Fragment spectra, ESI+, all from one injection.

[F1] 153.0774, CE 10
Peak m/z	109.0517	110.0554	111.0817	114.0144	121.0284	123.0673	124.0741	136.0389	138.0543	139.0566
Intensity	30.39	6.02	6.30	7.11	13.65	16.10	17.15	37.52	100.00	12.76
Neutral losses: CH2O to 123.0673. Fragments with one fitting formula: 138.0543 C7H8NO2+. No formula scored well. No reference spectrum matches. tR 316 s.

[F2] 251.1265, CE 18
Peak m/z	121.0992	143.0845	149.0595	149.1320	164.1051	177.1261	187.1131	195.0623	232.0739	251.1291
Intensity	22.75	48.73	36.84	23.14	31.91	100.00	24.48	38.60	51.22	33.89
Tentative composition C14H19O4+. Possibly formed in the source. tR 326 s.

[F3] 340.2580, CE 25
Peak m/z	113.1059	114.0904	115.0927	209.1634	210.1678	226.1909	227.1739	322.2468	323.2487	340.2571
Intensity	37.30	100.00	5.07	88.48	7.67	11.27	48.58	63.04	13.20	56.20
Ion C18H34N3O3+, likely [M+H]+ of C18H33N3O3; structure open. Class: Lactams. (p = 0.89). tR 329 s.
Peaks: m/z 340.2571 precursor; m/z 322.2468 C18H32N3O2+; m/z 227.1739 C12H23N2O2+; m/z 209.1634 C12H21N2O+; m/z 114.0904 C6H12NO+; m/z 113.1059 C6H13N2+
Possible structures for C18H33N3O3 [M+H]+ (probability): O=C1CCCCCNC(=O)CCCCCNC(=O)CCCCCN1 (0.56); none of these (0.44)

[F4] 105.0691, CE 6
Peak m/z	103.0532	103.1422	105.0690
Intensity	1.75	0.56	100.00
Composition C8H9+; not identified further. A better scan would help confirm this. tR 333 s.

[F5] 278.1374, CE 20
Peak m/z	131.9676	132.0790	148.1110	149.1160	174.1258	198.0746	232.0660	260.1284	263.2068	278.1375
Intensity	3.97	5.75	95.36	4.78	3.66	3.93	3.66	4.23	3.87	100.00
Tentative composition C15H20NO4+. (p = 0.83). tR 337 s.
Peaks: m/z 278.1375 precursor; m/z 198.0746 C9H12NO4+; m/z 148.1110 C10H14N+; m/z 132.0790 C9H10N+

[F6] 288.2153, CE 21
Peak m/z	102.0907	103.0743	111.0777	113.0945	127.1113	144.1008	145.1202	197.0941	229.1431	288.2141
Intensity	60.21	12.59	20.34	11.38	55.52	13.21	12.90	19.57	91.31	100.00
Tentative composition C15H30NO4+. Class: Fatty Acyls. (p = 0.82). tR 337 s.
Peaks: m/z 288.2141 precursor; m/z 145.1202 C8H17O2+; m/z 144.1008 C7H14NO2+; m/z 127.1113 C8H15O+; m/z 113.0945 C7H13O+; m/z 103.0743 C5H11O2+; m/z 102.0907 C5H12NO+

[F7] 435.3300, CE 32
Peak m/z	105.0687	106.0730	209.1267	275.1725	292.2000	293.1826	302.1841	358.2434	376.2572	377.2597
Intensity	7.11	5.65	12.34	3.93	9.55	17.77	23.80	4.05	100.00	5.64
Neutral losses: C3H9N to 376.2572. Ranked ion formulas (unconfirmed): C24H43N4O3+ (58% of fragment height). If right, neutral C24H42N4O3, [M+H]+. Assuming C24H43N4O3+: main product ions: 376.2572 C21H34N3O3+, 292.2000 C16H26N3O2+, 209.1267 C11H17N2O2+, 105.0687 C8H9+. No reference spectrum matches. tR 349 s.

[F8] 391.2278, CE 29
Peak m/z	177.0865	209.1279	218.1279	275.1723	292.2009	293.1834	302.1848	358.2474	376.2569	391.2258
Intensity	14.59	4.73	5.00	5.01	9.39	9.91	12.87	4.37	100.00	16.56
Tentative composition C15H31N6O6+. This spectrum alone may not be enough to confirm it. Much of the strong signal is not assigned to this ion. tR 354 s.

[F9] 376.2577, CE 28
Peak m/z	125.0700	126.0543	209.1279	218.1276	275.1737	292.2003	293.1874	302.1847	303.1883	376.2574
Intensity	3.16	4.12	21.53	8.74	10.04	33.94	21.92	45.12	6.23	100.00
Tentatively CC(C)(C)C(=O)Nc1cc(NC(=O)C(C)(C)C)cc(NC(=O)C(C)(C)C)c1 (C21H33N3O3, [M+H]+). Class: Benzene and substituted derivatives. (p = 0.52). tR 361 s.
Peaks: m/z 376.2574 precursor; m/z 302.1847 C17H24N3O2+; m/z 292.2003 C16H26N3O2+; m/z 275.1737 C16H23N2O2+; m/z 218.1276 C12H16N3O+; m/z 126.0543 C6H8NO2+; m/z 125.0700 C6H9N2O+
Possible structures for C21H33N3O3 [M+H]+ (probability): CC(C)(C)C(=O)Nc1cc(NC(=O)C(C)(C)C)cc(NC(=O)C(C)(C)C)c1 (0.52); none of these (0.48)

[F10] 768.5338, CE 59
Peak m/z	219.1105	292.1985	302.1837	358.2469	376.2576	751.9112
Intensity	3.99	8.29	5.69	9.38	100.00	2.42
Tentatively CC(C)(C)C(=O)Nc1cc(NC(=O)C(C)(C)C)cc(NC(=O)C(C)(C)C)c1 (C21H33N3O3, [2M+NH4]+). Class: Benzene and substituted derivatives. This ion alone may not settle the call. (p = 0.64). tR 362 s.
Peaks: m/z 376.2576 C23H36O4+•; m/z 302.1837 C17H24N3O2+

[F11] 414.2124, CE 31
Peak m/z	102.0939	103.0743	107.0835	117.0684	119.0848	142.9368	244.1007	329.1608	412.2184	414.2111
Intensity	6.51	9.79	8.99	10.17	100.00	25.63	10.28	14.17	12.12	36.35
Tentatively CC(C)(C)C(=O)Nc1cc(NC(=O)C(C)(C)C)cc(NC(=O)C(C)(C)C)c1 (C21H33N3O3, [M+K]+). Class: Benzene and substituted derivatives. This ion alone may not settle the call. (p = 0.61). tR 366 s.
Peaks: m/z 414.2111 precursor; m/z 329.1608 C17H26KN2O2+; m/z 119.0848 C9H11+; m/z 117.0684 C9H9+; m/z 103.0743 C5H11O2+

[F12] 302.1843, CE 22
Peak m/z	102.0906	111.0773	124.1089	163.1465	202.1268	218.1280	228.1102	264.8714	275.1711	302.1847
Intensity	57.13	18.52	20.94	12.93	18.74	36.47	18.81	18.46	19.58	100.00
Tentative composition C17H24N3O2+. Possibly formed in the source. (p = 0.89). tR 366 s.
Peaks: m/z 302.1847 precursor; m/z 163.1465 C12H19+; m/z 102.0906 C5H12NO+

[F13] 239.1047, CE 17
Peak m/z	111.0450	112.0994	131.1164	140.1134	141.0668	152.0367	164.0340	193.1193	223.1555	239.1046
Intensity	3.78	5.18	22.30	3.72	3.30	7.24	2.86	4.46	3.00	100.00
Tentatively 4-(2-Hydroxyethyl)-1-piperazineethanesulfonic acid, O=S(=O)(O)CCN1CCN(CCO)CC1 (C8H18N2O4S, [M+H]+). (p = 0.58). tR 382 s.
Peaks: m/z 239.1046 precursor; m/z 152.0367 C4H10NO3S+; m/z 131.1164 C6H15N2O+
Possible structures for C8H18N2O4S [M+H]+ (probability): 4-(2-Hydroxyethyl)-1-piperazineethanesulfonic acid, O=S(=O)(O)CCN1CCN(CCO)CC1 (0.58); none of these (0.42)

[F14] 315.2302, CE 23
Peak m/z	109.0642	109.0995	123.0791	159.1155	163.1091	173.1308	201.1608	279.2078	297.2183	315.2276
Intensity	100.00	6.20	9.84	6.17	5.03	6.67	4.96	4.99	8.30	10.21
Tentatively progesterone, CC(=O)C1CCC2C3CCC4=CC(=O)CCC4(C)C3CCC12C (C21H30O2, [M+H]+). Class: Steroids and steroid derivatives. (p = 0.58). tR 403 s.
Peaks: m/z 315.2276 precursor; m/z 297.2183 C21H29O+; m/z 279.2078 C21H27+; m/z 173.1308 C13H17+; m/z 159.1155 C12H15+; m/z 123.0791 C8H11O+; m/z 109.0995 C8H13+; m/z 109.0642 C7H9O+
Possible structures for C21H30O2 [M+H]+ (probability): progesterone, CC(=O)C1CCC2C3CCC4=CC(=O)CCC4(C)C3CCC12C (0.58); C=C1CCC(O)CC1=CC=C1CCCC2(C)C(C(C)=O)CCC12 (0.08); CC(=O)C1CCC2C1CCC1(C)C2CCC2=CC(=O)CCC21C (0.07); CC(C)C12CCC3C(CCC4=CC(=O)CCC43C)C1CCC2=O (0.04); none of these (0.23)

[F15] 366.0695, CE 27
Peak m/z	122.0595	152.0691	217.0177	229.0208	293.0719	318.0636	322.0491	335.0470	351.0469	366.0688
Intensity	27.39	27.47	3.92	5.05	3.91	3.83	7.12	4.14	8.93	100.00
Composition C16H14F2N3O3S+; not identified further. Class: Benzimidazoles. (p = 0.95). tR 417 s.
Peaks: m/z 366.0688 precursor; m/z 229.0208 C12H6FN2S+; m/z 152.0691 C8H10NO2+
Possible structures for C16H15F2N3O4S [M+H-H2O]+ (probability): Pantoprazole, COc1ccnc(CS(=O)c2nc3cc(OC(F)F)ccc3[nH]2)c1OC (0.30); none of these (0.70)

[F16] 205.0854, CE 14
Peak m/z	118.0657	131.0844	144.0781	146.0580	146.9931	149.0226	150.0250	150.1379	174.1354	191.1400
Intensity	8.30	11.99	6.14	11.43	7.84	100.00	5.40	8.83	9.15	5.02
Composition C12H13O3+; not identified further. A better scan would help confirm this. (p = 0.96). tR 422 s.
Peaks: m/z 149.0226 C8H5O3+; m/z 131.0844 C10H11+
Possible structures for C12H14O4 [M+H-H2O]+ (probability): Monobutyl phthalate, CCCCOC(=O)c1ccccc1C(=O)O (0.38); none of these (0.62)

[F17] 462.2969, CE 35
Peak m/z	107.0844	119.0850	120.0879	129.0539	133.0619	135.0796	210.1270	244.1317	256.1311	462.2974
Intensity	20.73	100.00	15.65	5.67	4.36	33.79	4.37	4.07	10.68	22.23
Ranked ion formulas (unconfirmed): C30H40NO3+ (57% of fragment height); C22H44N3O5S+ (62% of fragment height). If right, neutral C30H39NO3, [M+H]+. Assuming C30H40NO3+: main product ions: 256.1311 C16H18NO2+, 244.1317 C15H18NO2+, 210.1270 C15H16N+, 135.0796 C9H11O+, 129.0539 C6H9O3+, 119.0850 C9H11+, 107.0844 C8H11+. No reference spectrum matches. tR 449 s.

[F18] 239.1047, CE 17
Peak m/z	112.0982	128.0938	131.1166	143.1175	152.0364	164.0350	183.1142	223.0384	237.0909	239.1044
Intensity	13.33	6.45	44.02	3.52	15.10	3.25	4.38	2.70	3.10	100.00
Tentatively 4-(2-Hydroxyethyl)-1-piperazineethanesulfonic acid, O=S(=O)(O)CCN1CCN(CCO)CC1 or a related isomer (C8H18N2O4S, [M+H]+). Class: Diazinanes. (p = 0.69). tR 467 s.
Peaks: m/z 239.1044 precursor; m/z 152.0364 C4H10NO3S+; m/z 143.1175 C7H15N2O+; m/z 131.1166 C6H15N2O+
Possible structures for C8H18N2O4S [M+H]+ (probability): 4-(2-Hydroxyethyl)-1-piperazineethanesulfonic acid, O=S(=O)(O)CCN1CCN(CCO)CC1 (0.42); none of these (0.58)

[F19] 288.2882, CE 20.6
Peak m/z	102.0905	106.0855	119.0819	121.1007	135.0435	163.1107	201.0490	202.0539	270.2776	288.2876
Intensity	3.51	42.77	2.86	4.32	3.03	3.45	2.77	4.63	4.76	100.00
Tentative composition C17H38NO2+. (p = 0.86). tR 475 s.
Peaks: m/z 288.2876 precursor; m/z 270.2776 C17H36NO+; m/z 121.1007 C9H13+; m/z 106.0855 C4H12NO2+; m/z 102.0905 C5H12NO+
Possible structures for C17H34O2 [M+NH4]+ (probability): Methyl hexadecanoate, CCCCCCCCCCCCCCCC(=O)OC (0.30); FA 17:0, CCCCCCCCCCCCCCCCC(=O)O (0.11); none of these (0.59)

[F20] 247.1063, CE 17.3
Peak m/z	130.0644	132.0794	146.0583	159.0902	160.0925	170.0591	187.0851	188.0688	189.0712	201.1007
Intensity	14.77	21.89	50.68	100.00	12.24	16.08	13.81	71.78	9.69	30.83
[M+H]+ of C13H14N2O3, probably N-Acetyltryptophan, CC(=O)NC(Cc1c[nH]c2ccccc12)C(=O)O. Class: Carboxylic acids and derivatives. (p = 0.86). tR 475 s.
Peaks: m/z 201.1007 C12H13N2O+; m/z 188.0688 C11H10NO2+ (piece *C(Cc1c[nH]c2ccccc12)C(=O)O); m/z 187.0851 C11H11N2O+; m/z 170.0591 C11H8NO+; m/z 159.0902 C10H11N2+ tryptophan immonium; m/z 146.0583 C9H8NO+; m/z 132.0794 C9H10N+ (piece *Cc1c[nH]c2ccccc12); m/z 130.0644 C9H8N+ indolylmethyl (quinolinium)
Possible structures for C13H14N2O3 [M+H]+ (probability): N-Acetyltryptophan, CC(=O)NC(Cc1c[nH]c2ccccc12)C(=O)O (0.86); none of these (0.14)

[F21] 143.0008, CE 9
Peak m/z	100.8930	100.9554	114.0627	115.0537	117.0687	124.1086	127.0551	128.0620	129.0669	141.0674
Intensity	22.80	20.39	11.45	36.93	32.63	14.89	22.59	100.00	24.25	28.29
No formula scored well. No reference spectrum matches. tR 478 s.

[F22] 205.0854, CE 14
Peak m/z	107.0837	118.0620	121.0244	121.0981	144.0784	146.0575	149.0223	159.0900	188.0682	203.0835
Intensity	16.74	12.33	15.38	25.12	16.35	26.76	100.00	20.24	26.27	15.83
Composition C12H13O3+; not identified further. A better scan would help confirm this. tR 485 s.

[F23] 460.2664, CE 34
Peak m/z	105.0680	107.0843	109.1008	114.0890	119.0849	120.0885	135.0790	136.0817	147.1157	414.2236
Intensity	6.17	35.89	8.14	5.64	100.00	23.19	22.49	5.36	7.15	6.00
Fragments with one fitting formula: 147.1157 C11H15+, 135.0790 C9H11O+, 119.0849 C9H11+, 107.0843 C8H11+. No formula scored well. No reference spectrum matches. tR 500 s.

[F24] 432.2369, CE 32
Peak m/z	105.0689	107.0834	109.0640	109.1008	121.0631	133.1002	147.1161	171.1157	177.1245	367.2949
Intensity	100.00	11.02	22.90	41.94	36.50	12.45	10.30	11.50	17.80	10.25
Fragments with one fitting formula: 171.1157 C13H15+, 147.1161 C11H15+, 133.1002 C10H13+, 109.1008 C8H13+, 109.0640 C7H9O+, 105.0689 C8H9+. No formula scored well. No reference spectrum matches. tR 508 s.

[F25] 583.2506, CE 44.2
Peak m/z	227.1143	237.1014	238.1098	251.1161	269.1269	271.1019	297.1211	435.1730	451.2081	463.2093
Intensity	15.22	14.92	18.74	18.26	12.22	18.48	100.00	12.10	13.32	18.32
Neutral losses: C5H8O4 to 451.2081. No formula scored well. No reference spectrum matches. tR 510 s.

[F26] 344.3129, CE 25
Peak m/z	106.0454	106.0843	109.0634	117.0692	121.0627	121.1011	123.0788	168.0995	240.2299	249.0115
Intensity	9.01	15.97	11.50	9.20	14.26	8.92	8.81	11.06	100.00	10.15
Fragments with one fitting formula: 117.0692 C9H9+. Ranked ion formulas (unconfirmed): C20H42NO3+ (31% of fragment height). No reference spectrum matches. tR 511 s.

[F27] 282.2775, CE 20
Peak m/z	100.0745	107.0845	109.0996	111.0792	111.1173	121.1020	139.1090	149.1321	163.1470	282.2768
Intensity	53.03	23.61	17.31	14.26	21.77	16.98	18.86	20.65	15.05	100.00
Likely the lipid FA 18:1 amide (C18H35NO, [M+H]+). A better scan would help confirm this. (p = 0.76). tR 529 s.
Peaks: m/z 282.2768 precursor; m/z 149.1321 C11H17+; m/z 111.0792 C7H11O+; m/z 109.0996 C8H13+; m/z 107.0845 C8H11+; m/z 100.0745 C5H10NO+

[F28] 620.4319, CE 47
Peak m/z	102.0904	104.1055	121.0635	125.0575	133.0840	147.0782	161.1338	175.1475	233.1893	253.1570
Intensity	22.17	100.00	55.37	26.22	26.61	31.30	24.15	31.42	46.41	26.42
Fragments with one fitting formula: 121.0635 C8H9O+, 102.0904 C5H12NO+. No formula scored well. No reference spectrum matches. tR 535 s.

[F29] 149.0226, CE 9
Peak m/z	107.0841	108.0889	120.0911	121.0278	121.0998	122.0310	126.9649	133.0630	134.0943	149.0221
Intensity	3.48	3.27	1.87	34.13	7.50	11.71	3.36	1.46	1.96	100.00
Tentative composition C8H5O3+. (p = 0.60). tR 562 s.
Peaks: m/z 149.0221 precursor; m/z 121.0278 C7H5O2+

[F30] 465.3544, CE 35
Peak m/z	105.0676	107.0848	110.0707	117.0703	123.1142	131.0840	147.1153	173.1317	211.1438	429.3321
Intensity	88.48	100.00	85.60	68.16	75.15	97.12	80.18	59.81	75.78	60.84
Tentative composition C28H49O5+. This ion alone may not settle the call. tR 567 s.

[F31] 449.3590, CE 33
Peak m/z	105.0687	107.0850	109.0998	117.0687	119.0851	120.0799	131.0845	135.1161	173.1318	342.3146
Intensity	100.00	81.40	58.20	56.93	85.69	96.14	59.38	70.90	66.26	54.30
Fragments with one fitting formula: 135.1161 C10H15+, 131.0845 C10H11+, 120.0799 C8H10N+, 117.0687 C9H9+, 107.0850 C8H11+, 105.0687 C8H9+. Possible markers: 120.0799 (phenylalanine immonium). No formula scored well. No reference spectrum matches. tR 568 s.

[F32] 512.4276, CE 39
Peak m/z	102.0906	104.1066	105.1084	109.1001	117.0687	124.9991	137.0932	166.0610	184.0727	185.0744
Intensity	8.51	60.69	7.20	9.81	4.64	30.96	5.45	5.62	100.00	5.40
Fragments with one fitting formula: 109.1001 C8H13+, 104.1066 C5H14NO+, 102.0906 C5H12NO+. Possible markers: 104.1066 (choline). No formula scored well. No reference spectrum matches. tR 570 s.

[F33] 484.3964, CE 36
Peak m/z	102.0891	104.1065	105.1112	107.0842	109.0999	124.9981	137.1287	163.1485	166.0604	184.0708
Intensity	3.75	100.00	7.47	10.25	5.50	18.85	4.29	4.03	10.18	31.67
Fragments with one fitting formula: 109.0999 C8H13+, 107.0842 C8H11+, 104.1065 C5H14NO+. Possible markers: 104.1065 (choline). No formula scored well. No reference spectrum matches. tR 572 s.

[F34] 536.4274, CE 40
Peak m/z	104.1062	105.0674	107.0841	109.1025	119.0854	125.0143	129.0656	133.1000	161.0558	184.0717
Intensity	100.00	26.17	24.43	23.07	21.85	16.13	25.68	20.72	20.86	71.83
Fragments with one fitting formula: 133.1000 C10H13+, 104.1062 C5H14NO+. Possible markers: 104.1062 (choline). No formula scored well. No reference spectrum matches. tR 577 s.

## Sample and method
Species: Homo sapiens
Instrument: Agilent 6550 QTOF
Method: RPLC positive mode
Material: follicular fluid
This injection: sample source: Follicular fluid; fertility status: Control
Study: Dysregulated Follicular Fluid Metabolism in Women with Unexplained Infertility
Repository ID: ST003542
